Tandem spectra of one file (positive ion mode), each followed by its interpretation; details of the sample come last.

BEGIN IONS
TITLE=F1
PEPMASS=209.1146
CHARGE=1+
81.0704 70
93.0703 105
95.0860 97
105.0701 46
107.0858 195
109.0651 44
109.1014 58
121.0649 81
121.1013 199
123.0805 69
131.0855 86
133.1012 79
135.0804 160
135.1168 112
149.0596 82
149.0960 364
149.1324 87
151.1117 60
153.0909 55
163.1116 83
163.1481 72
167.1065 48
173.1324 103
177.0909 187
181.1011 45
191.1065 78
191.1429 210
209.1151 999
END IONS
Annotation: Main product ions: 149.0960 C10H13O+, 121.1013 C9H13+. C10H18NaO3+; most likely C10H18O3 as [M+Na]+. No structure assigned. Confidence 0.74. Retention time: 388 s.

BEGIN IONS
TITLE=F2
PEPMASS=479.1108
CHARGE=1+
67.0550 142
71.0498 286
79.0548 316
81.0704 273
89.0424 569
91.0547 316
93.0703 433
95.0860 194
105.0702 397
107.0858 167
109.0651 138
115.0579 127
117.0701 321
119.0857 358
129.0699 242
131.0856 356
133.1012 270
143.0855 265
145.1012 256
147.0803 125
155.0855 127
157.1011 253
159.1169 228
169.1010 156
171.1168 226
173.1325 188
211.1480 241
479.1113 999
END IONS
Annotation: Fragments with one fitting formula: 119.0857 C9H11+, 105.0702 C8H9+, 93.0703 C7H9+. Formula candidates: C21H23N2O9S+ (95% of fragment height). Retention time: 392 s.

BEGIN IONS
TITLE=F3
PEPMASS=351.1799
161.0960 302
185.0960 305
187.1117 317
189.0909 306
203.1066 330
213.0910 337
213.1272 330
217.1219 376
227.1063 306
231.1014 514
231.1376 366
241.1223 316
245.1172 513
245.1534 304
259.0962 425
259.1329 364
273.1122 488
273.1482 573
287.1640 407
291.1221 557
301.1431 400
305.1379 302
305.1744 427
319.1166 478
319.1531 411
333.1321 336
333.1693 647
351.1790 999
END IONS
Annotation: Losses from the precursor: CH2O2 to 305.1744, CH2O2 + H2O to 287.1640. Fragment formulas: 287.1640 C18H23O3+, 273.1122 C16H17O4+, 245.1172 C15H17O3+, 231.1376 C15H19O2+, 231.1014 C14H15O3+, 217.1219 C14H17O2+. C19H27O6+; most likely C19H26O6 as [M+H]+. No structure assigned. Confidence 0.86. Retention time: 385 s.

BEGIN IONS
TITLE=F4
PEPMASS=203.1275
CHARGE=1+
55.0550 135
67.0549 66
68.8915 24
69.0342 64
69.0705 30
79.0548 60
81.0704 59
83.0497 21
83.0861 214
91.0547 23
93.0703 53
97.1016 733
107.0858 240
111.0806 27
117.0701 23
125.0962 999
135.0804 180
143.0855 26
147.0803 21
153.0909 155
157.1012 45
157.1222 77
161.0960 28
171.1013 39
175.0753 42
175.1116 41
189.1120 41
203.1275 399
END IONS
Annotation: Tentatively COC(=O)CCCCCCCC(=O)O or a related isomer (C10H18O4, [M+H]+). Confidence 0.52. Retention time: 376 s.
Candidates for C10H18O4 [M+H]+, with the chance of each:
COC(=O)CCCCCCCC(=O)O: 0.39
Sebacic acid, O=C(O)CCCCCCCCC(=O)O: 0.09
not listed: 0.52

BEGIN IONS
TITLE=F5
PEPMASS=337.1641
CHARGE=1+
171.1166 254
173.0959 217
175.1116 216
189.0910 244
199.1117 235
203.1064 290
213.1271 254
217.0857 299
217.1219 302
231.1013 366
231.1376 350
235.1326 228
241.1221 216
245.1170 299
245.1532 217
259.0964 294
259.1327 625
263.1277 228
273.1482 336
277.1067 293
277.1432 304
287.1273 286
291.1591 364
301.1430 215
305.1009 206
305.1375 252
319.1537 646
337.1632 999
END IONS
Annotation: Losses from the precursor: H2O to 319.1537, CH2O2 to 291.1591, C2H4O2 to 277.1432, CH2O2 + H2O to 273.1482. Retention time: 372 s.

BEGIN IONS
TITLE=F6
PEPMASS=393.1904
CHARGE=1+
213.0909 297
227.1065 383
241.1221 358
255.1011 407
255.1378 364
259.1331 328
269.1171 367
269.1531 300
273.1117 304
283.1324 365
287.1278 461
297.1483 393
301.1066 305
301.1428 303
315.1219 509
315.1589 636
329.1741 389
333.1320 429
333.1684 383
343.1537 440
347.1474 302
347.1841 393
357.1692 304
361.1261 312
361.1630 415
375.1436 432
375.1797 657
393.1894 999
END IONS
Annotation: C21H29O7+; most likely C21H28O7 as [M+H]+. No structure assigned. Retention time: 383 s.

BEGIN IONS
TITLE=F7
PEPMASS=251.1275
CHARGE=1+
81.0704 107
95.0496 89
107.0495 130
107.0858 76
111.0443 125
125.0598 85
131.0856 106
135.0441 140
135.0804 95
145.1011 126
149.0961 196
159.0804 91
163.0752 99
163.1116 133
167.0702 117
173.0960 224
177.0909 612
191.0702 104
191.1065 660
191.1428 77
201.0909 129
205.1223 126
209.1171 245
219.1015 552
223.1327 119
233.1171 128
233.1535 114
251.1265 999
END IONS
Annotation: Losses from the precursor: H2O to 233.1171, CH4O to 219.1015, C2H2O to 209.1171, C2H4O2 to 191.1065. Fragments with one fitting formula: 173.0960 C12H13O+, 149.0961 C10H13O+, 107.0495 C7H7O+. Retention time: 397 s.

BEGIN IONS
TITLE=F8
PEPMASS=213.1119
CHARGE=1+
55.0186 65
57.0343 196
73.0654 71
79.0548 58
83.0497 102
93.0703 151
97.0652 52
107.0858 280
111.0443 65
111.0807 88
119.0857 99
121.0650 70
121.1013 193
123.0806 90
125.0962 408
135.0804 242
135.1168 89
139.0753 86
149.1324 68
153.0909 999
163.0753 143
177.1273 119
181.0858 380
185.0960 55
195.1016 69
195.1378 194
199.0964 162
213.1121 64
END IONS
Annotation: Losses from the precursor: CH4O to 181.0858, C2H4O2 to 153.0909. C11H17O4+; most likely C11H16O4 as [M+H]+. No structure assigned. Confidence 0.88. Retention time: 384 s.

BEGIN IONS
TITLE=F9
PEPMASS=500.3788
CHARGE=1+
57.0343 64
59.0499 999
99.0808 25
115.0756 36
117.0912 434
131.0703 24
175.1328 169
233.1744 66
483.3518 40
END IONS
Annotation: [M+NH4]+ of C24H50O9, probably PPG (8), CC(O)COC(C)COC(C)COC(C)COC(C)COC(C)COC(C)COC(C)CO. Class: Organooxygen compounds. Confidence 0.72. Retention time: 409 s.
Candidates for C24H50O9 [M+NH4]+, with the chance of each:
PPG (8), CC(O)COC(C)COC(C)COC(C)COC(C)COC(C)COC(C)COC(C)CO: 0.72
CC(O)COC(C)COC(C)COC(C)COCC(C)OCC(C)OCC(C)OCC(C)O: 0.06
not listed: 0.22

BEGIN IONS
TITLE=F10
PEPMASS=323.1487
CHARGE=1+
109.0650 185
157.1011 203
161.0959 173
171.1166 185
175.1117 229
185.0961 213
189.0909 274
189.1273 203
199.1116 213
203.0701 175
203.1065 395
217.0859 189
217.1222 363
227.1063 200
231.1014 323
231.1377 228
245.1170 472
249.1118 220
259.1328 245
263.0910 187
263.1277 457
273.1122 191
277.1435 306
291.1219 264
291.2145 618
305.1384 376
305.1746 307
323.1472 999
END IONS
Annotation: Losses from the precursor: H2O to 305.1384, CH2O2 to 277.1435, C2H4O2 to 263.1277, CH2O2 + H2O to 259.1328. C17H23O6+; most likely C17H22O6 as [M+H]+. No structure assigned. Confidence 0.86. Retention time: 374 s.

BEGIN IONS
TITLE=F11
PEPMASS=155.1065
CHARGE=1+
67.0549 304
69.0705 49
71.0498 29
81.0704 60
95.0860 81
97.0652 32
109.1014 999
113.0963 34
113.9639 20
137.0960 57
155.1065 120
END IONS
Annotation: Losses from the precursor: CH2O2 to 109.1014. Composition C9H15O2+; not identified further. A better scan would help confirm this. Confidence 0.98. Retention time: 385 s.

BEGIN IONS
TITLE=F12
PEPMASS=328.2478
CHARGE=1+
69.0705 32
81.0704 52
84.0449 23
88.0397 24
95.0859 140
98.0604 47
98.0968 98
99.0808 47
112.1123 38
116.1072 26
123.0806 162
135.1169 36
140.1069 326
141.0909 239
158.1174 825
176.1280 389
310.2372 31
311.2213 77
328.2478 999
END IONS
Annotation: Likely CC(C)CC1NC(=O)CCCCCCCC(C)OC(=O)CC1O or a close isomer (C18H33NO4, [M+H]+). Confidence 0.76. Retention time: 391 s.
Candidates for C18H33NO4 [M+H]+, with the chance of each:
CC(C)CC1NC(=O)CCCCCCCC(C)OC(=O)CC1O: 0.16
not listed: 0.84

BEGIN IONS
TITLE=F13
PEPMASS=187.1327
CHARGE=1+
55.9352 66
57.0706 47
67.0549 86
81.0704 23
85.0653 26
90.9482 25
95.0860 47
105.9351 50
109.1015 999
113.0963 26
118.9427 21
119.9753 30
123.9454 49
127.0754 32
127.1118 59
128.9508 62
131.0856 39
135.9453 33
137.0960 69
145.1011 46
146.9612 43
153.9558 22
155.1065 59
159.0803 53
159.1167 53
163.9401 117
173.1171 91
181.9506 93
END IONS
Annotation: C10H19O3+; most likely C10H18O3 as [M+H]+. No structure assigned. Confidence 0.89. Retention time: 393 s.

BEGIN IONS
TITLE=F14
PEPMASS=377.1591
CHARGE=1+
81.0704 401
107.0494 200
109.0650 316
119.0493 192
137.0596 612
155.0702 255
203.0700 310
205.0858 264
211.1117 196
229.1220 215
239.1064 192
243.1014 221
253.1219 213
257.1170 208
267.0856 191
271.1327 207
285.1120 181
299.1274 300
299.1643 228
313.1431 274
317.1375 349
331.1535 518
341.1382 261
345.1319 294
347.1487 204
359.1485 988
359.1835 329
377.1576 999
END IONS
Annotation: Losses from the precursor: CH2O to 347.1487, 2 H2O to 341.1382, CH2O2 + H2O to 313.1431. Fragments with one fitting formula: 155.0702 C8H11O3+, 109.0650 C7H9O+, 81.0704 C6H9+. Retention time: 380 s.

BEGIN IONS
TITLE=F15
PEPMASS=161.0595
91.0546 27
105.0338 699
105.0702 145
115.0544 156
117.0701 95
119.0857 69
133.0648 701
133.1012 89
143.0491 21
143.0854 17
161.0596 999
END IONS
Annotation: Losses from the precursor: CO to 133.0648, CO2 to 117.0701, CH2O2 to 115.0544. [M+H-H2O]+ of C10H10O3, probably 3-Benzoylpropionic acid, O=C(O)CCC(=O)c1ccccc1. Confidence 0.80. Retention time: 389 s.
Candidates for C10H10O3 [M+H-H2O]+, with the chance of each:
3-Benzoylpropionic acid, O=C(O)CCC(=O)c1ccccc1: 0.80
not listed: 0.20

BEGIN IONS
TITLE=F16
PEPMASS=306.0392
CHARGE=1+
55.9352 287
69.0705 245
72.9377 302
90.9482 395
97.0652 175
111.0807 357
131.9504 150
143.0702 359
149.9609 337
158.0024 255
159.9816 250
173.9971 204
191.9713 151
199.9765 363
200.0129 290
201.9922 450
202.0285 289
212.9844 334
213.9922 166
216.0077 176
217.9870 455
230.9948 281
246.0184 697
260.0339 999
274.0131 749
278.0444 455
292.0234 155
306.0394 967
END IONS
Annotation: Probably not a sample metabolite as such: iron adduct ion, FeC10H18O7+. Confidence 0.73. Retention time: 374 s.

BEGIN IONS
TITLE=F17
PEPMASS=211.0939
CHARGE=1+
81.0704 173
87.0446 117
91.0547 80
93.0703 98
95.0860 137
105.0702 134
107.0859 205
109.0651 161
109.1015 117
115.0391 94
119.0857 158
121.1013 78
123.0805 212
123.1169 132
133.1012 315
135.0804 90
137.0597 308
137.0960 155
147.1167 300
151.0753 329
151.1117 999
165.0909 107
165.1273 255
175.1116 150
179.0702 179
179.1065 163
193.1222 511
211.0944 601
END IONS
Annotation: C9H16NaO4+; most likely C9H16O4 as [M+Na]+. No structure assigned. Retention time: 372 s.

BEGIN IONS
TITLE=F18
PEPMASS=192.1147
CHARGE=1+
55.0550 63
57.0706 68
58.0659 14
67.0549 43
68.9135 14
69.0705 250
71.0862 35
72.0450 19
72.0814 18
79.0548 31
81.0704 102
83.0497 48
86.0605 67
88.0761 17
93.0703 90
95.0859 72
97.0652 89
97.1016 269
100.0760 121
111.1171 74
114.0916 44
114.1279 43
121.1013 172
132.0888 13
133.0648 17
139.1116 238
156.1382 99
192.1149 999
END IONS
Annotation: Losses from the precursor: HCl to 156.1382. Fragments with one fitting formula: 139.1116 C9H15O+, 121.1013 C9H13+, 97.1016 C7H13+. Retention time: 408 s.

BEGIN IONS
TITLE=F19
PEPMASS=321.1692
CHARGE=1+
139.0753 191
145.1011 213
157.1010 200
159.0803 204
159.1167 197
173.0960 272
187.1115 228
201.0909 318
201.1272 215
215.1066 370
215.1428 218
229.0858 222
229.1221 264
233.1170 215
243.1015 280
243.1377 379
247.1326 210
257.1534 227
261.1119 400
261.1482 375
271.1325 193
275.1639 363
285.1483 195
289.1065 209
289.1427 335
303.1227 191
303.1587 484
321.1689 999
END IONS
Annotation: Losses from the precursor: H2O to 303.1587, CH2O2 to 275.1639, C2H4O2 to 261.1482, CH2O2 + H2O to 257.1534. Main product ions: 261.1482 C16H21O3+, 261.1119 C15H17O4+, 243.1377 C16H19O2+. C18H25O5+; most likely C18H24O5 as [M+H]+. No structure assigned. Confidence 0.83. Retention time: 390 s.

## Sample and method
Source given for the study: environmental samples
Mass spectrometer: QExactive+
Preparation in this study: Dried extracts redissolved in 50% aqueous methanol; C18 UHPLC, water/acetonitrile with 0.1% formic acid, 0.4 mL/min gradient; Q Exactive+ positive mode data-dependent MS/MS.
Study design: Interlaboratory ring trial of non-targeted LC-MS/MS of dissolved organic matter (DOM). Seawater DOM extract was mixed with different amounts of Synechococcus algal extract and spiked with standards, and this data set comes from one laboratory. The design supports comparing sample types with differing algal extract proportions.
Material: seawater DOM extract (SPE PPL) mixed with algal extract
Treatment: DOM plus low algal extract (5 ug)
Project: DOM LCMS Interlab Ring Trial - Lab 9
Keywords: Interlab DOM LCMS ring trial
